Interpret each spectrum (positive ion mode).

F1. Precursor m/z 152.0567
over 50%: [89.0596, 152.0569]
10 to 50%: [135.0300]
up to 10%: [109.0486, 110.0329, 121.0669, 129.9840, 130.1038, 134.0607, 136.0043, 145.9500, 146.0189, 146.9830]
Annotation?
Ion formula C5H6N5O+; adduct and structure open. Elutes at 0.5 min.

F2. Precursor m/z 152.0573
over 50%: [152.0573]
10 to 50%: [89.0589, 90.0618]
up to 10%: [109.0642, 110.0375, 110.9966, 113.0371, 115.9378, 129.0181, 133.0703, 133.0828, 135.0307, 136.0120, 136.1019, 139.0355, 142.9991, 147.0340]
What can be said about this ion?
Ion formula C5H6N5O+; adduct and structure open. This scan alone may not settle the call. Elutes at 0.6 min.

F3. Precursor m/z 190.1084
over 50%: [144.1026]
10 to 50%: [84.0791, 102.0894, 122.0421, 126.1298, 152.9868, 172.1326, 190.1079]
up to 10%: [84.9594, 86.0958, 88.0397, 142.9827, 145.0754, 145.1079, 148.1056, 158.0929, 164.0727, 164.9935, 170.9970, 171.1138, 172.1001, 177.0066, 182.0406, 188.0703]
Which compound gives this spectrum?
Ion formula probably C8H16NO4+. Elutes at 0.6 min.

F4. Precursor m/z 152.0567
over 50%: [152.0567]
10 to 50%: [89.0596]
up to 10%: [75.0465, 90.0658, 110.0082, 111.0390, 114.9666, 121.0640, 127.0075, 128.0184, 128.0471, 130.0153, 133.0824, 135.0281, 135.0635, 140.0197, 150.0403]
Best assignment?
Ion formula C5H6N5O+; adduct and structure open. This scan alone may not settle the call. Elutes at 0.6 min.

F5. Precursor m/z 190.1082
over 50%: [144.1019 [C7H14NO2+ (CH2O2 lost)], 190.1078 [C8H16NO4+ (precursor)]]
10 to 50%: [86.0981, 87.0424, 102.0924 [C5H12NO+ (C3H4O3 lost)], 148.0981, 167.9775, 176.0391]
up to 10%: [84.0795, 115.0384 [C5H7O3+ (C3H9NO lost)], 116.0694, 132.0151, 144.9830, 154.0912, 163.1235, 170.9979, 181.0371, 183.9155]
Best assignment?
Ion formula C8H16NO4+; adduct and structure open. This scan alone may not settle the call. Estimated probability 0.97. Elutes at 0.6 min.

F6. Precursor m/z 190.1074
over 50%: [144.1026 [C7H14NO2+ (CH2O2 lost)]]
10 to 50%: [85.0635, 102.0912 [C5H12NO+ (C3H4O3 lost)], 148.0958, 172.0984, 190.1070 [C8H16NO4+ (precursor)]]
up to 10%: [84.0803 [C5H10N+ (C3H6O4 lost)], 104.0681, 121.9752, 144.1378, 167.0291, 173.0901, 174.0811]
Identity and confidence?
Ion formula C8H16NO4+; adduct and structure open. Class: Carboxylic acids and derivatives. This scan alone may not settle the call. Estimated probability 0.90. Elutes at 0.6 min.

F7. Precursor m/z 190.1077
over 50%: [144.1012 [C7H14NO2+ (CH2O2 lost)]]
10 to 50%: [85.0625, 148.0963 [C6H14NO3+ (C2H2O lost)]]
up to 10%: [84.0799 [C5H10N+ (C3H6O4 lost)], 96.9961, 99.0420, 100.0730, 172.1015, 178.0701]
What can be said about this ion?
Ion formula C8H16NO4+; adduct and structure open. Class: Carboxylic acids and derivatives. This scan alone may not settle the call. Estimated probability 0.90. Elutes at 0.6 min.

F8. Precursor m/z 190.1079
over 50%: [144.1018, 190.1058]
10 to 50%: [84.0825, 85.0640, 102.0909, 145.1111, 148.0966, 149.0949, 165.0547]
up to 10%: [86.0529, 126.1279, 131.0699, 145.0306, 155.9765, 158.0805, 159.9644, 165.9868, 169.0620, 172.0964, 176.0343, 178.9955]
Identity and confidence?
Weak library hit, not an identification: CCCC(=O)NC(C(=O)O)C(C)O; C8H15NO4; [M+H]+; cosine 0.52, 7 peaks. Formula candidates: C8H16NO4+ (43% of fragment height). The first would be C8H15NO4 as [M+H]+. Under C8H16NO4+: fragments: 172.0964 C8H14NO3+, 158.0805 C7H12NO3+, 148.0966 C6H14NO3+, 144.1018 C7H14NO2+, 131.0699 C6H11O3+, 102.0909 C5H12NO+, 85.0640 C5H9O+. Precursor loses C2H2O to 148.0966, CH2O2 to 144.1018. Elutes at 0.7 min.

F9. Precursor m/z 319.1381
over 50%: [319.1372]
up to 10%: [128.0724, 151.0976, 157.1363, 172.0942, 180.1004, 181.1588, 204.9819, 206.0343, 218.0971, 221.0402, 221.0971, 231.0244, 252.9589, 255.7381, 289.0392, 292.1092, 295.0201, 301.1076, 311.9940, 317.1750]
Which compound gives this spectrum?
Ion formula probably C13H20N4NaO4+. Another ion of the same compound would help confirm this. Elutes at 0.8 min.

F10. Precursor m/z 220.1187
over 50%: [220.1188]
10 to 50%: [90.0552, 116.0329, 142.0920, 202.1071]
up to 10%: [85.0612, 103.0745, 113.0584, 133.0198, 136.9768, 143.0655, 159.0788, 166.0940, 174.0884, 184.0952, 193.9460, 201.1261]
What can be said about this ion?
Tentatively pantothenic acid, CC(C)(CO)C(O)C(=O)NCCC(=O)O or a related isomer (C9H17NO5, [M+H]+). Elutes at 0.9 min.

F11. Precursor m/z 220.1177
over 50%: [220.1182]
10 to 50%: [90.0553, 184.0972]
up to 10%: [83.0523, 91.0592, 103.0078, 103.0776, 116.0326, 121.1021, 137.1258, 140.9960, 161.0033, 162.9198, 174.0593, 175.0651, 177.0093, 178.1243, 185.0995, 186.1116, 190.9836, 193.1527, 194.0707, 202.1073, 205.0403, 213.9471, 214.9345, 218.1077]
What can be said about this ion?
Tentatively pantothenic acid, CC(C)(CO)C(O)C(=O)NCCC(=O)O (C9H17NO5, [M+H]+). Elutes at 0.9 min.

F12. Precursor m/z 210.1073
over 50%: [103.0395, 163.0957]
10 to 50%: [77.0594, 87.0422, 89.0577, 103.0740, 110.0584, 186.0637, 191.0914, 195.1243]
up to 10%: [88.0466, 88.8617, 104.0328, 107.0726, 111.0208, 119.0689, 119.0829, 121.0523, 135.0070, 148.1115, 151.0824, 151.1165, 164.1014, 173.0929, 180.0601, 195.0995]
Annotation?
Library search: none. No formula scored well. Low-mass fragments fit 148.1115 C10H14N+, 103.0395 C4H7O3+, 77.0594 C3H9O2+. Elutes at 0.9 min.

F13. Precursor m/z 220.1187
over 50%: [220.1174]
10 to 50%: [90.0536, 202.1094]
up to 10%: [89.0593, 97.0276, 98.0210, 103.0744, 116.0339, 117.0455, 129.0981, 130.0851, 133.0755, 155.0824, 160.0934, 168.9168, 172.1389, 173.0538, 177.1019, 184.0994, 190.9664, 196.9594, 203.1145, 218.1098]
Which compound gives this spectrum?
Ion formula C9H18NO5+; adduct and structure open. Elutes at 0.9 min.

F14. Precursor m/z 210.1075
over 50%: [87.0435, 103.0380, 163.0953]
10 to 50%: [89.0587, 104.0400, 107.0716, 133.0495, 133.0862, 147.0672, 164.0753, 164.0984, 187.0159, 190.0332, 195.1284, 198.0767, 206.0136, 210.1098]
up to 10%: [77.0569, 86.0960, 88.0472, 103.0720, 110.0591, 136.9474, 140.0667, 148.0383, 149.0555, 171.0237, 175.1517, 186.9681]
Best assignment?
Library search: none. No formula scored well. Elutes at 0.9 min.

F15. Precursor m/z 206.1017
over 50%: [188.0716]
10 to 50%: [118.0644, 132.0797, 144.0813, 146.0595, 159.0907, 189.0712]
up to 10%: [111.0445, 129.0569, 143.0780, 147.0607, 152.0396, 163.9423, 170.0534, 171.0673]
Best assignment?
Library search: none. No formula scored well. Low-mass fragments fit 144.0813 C10H10N+. Elutes at 1.5 min.

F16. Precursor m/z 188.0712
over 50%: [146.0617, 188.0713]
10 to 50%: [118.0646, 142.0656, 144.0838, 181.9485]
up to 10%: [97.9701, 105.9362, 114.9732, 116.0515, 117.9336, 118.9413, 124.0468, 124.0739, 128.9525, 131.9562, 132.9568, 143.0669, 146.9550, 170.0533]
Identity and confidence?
Ion formula C11H10NO2+; adduct and structure open. Elutes at 1.6 min.

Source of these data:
Organism or sample type: Homo sapiens
Mass spectrometer: maXis impact HD
Study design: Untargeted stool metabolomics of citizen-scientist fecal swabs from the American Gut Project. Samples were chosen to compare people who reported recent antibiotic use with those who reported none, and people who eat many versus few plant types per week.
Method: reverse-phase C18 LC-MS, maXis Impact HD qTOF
Extract: 90% ethanol-water
Material: stool (fecal swab)
Study: American Gut Phase 1 - Metabolomics
